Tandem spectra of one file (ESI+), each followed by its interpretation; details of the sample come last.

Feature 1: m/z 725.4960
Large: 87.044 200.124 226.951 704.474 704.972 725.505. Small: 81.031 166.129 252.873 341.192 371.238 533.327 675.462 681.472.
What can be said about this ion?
Fragments with one fitting formula: 87.044 C4H7O2+. Retention 8.6 min.

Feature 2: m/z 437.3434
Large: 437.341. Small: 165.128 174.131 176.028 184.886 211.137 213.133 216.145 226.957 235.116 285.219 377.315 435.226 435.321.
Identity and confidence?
Ion formula probably C30H45O2+. A better scan would help confirm this. Retention 8.0 min.

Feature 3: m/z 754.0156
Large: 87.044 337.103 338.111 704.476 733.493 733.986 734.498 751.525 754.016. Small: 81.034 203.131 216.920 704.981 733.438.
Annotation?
Fragments with one fitting formula: 87.044 C4H7O2+, 81.034 C5H5O+. Retention 8.7 min.

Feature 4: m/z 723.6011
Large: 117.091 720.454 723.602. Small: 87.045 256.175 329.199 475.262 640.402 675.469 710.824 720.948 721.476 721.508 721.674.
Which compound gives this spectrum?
Ion formula probably C44H80N2NaO4+. This ion alone may not settle the call. Retention 8.1 min.

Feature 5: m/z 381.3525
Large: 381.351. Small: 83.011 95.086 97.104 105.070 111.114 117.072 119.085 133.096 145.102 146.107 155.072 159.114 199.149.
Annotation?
Ion formula probably C28H45+. A better scan would help confirm this. Retention 8.1 min.

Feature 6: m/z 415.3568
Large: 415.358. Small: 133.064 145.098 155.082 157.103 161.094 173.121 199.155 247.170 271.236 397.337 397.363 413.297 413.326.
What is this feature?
Ion formula probably C28H47O2+. Retention 8.3 min.

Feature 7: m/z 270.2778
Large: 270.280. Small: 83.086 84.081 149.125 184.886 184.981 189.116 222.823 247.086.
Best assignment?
Composition C17H36NO+; not identified further. A better scan would help confirm this. Retention 8.1 min.

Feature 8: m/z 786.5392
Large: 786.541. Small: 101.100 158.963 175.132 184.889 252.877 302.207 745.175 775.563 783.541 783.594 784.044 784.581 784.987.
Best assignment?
Ion formula probably C46H77NO7P+. A better scan would help confirm this. Retention 8.5 min.

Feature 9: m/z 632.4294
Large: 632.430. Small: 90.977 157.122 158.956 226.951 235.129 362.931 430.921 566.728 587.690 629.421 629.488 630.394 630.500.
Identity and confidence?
Ion formula probably C33H63NO8P+. A better scan would help confirm this. Retention 8.4 min.

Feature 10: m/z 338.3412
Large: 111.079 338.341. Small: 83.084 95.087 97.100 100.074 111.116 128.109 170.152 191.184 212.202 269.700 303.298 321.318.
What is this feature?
Composition C22H44NO+; not identified further. Retention 8.3 min.

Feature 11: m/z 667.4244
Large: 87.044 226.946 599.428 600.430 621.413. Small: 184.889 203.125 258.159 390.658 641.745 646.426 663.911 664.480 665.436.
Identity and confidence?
Fragments with one fitting formula: 87.044 C4H7O2+. Retention 8.3 min.

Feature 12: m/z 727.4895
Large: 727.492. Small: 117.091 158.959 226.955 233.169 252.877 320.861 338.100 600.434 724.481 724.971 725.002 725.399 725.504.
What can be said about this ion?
Fragments with one fitting formula: 117.091 C6H13O2+. Retention 8.3 min.

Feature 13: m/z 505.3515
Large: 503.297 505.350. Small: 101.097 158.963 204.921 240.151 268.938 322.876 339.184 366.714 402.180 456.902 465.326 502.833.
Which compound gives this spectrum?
Ion formula probably C28H50NaO6+. A better scan would help confirm this. Retention 8.0 min.

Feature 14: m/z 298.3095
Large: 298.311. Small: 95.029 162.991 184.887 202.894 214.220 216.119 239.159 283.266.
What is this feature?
Ion formula probably C19H40NO+. A better scan would help confirm this. Retention 8.2 min.

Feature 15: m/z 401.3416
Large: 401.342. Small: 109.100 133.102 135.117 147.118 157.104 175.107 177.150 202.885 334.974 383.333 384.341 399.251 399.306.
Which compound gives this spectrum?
Ion formula probably C27H45O2+. Retention 8.1 min.

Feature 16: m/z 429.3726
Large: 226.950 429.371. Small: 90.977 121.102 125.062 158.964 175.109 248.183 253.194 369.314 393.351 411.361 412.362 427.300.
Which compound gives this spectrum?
Ion formula probably C29H49O2+. Retention 8.5 min.

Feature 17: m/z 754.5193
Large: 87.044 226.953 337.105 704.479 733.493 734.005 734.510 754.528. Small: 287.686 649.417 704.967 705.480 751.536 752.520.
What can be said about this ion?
Mass differences fit HF to 734.510. Fragments with one fitting formula: 87.044 C4H7O2+. Retention 8.7 min.

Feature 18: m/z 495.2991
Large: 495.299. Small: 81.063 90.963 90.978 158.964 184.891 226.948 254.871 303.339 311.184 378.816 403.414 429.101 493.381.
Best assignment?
Composition C29H45NaO3P+; not identified further. This ion alone may not settle the call. Retention 8.3 min.

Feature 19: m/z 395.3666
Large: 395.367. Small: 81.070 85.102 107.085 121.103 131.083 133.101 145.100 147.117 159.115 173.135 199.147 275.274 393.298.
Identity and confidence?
Ion formula probably C29H47+. A better scan would help confirm this. Retention 8.3 min.

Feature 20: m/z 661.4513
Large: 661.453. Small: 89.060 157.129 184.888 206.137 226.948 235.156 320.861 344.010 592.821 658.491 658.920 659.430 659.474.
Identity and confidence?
Fragments with one fitting formula: 89.060 C4H9O2+. Commonly read as 89.060 (polyethylene glycol unit), though other structures fit. Retention 8.5 min.

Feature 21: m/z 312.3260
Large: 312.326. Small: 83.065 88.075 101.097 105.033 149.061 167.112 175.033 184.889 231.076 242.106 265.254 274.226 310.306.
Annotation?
Composition C20H42NO+; not identified further. A better scan would help confirm this. Retention 8.0 min.

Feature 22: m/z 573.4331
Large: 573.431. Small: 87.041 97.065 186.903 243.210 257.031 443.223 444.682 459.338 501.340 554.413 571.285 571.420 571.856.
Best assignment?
Ion formula probably C32H61O8+. A better scan would help confirm this. Retention 7.9 min.

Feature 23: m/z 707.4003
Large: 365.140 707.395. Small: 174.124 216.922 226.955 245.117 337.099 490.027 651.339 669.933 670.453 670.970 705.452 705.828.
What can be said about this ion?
Mass differences fit C4H8 to 651.339. Retention 8.3 min.

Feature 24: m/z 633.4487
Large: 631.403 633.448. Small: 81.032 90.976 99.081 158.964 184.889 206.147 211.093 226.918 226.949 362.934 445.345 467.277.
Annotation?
Ion formula probably C39H62NaO5+. This ion alone may not settle the call. Retention 8.7 min.

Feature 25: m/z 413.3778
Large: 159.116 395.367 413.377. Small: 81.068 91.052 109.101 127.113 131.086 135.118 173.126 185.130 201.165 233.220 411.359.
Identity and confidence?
Composition C29H49O+; not identified further. Retention 8.4 min.

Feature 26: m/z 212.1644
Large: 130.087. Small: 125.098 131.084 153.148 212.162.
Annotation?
Ion C12H22NO2+, likely [M+H]+ of C12H21NO2; structure open. Retention 8.6 min.
Assigned peaks: 212.162 C12H22NO2+ (precursor); 130.087 C6H12NO2+ loss of C6H10

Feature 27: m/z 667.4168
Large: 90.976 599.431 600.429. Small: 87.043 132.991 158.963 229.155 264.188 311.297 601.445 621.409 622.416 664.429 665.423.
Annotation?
Ion formula probably C38H60NaO8+. A better scan would help confirm this. Retention 8.3 min.

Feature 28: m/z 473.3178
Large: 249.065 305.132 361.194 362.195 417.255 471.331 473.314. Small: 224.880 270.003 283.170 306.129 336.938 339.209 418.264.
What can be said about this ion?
Mass differences fit C4H8 to 417.255. Retention 8.3 min.

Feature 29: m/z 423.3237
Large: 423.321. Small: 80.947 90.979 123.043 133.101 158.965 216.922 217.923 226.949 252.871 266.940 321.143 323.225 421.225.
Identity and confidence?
Composition C27H44NaO2+; not identified further. This ion alone may not settle the call. Retention 8.0 min.

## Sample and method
Organism or sample type: Homo sapiens
Instrument: maXis
Study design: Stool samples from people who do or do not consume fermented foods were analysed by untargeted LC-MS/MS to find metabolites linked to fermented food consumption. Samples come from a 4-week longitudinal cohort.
Sample metadata: material: feces
Title: Danone fermentation study
Tags: fecal, fermentation, fermented foods
